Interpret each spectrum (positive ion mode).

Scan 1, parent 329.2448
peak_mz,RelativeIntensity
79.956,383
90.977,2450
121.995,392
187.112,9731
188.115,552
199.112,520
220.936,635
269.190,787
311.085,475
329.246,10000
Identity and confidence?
Tentative composition C20H34NaO2+. This ion alone may not settle the call. Much of the strong signal is not assigned to this ion. RT = 7.1 min

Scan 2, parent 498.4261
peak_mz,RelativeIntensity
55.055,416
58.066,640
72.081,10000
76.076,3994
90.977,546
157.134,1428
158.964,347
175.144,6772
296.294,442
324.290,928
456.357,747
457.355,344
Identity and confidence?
Tentative composition C28H56N3O4+. (p = 0.74). RT = 7.4 min.
Fragment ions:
  324.290: C20H38NO2+
  296.294: C19H38NO+
  175.144: C8H19N2O2+
  157.134: C8H17N2O+
  76.076: C3H10NO+
  72.081: C4H10N+
  58.066: C3H8N+
  55.055: C4H7+

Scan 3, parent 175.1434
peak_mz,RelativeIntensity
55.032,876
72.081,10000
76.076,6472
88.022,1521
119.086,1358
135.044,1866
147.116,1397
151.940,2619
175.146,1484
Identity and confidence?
Likely formula C8H18N2O2 ([M+H]+, ion C8H19N2O2+). Likely class: Carboxylic acids and derivatives. (p = 0.71). RT = 7.4 min.
Fragment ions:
  76.076: C3H10NO+ (loss of C5H9NO)
  72.081: C4H10N+

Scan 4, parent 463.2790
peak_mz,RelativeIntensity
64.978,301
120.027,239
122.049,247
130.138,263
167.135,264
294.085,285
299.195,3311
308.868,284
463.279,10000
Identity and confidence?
Tentative composition C27H44O2PS+. (p = 0.60). RT = 7.7 min.
Fragment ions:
  463.279: C27H44O2PS+ (precursor)
  64.978: H2O2P+

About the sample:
Organism or sample type: Rattus norvegicus
MS platform: Q Exactive
Preparation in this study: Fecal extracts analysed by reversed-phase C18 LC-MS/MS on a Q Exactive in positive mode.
Material: feces
Treatment: prebiotic diet
Setting: chronic disruption of rhythms
Dataset: ONR Primary - Rat - fecal
Accession: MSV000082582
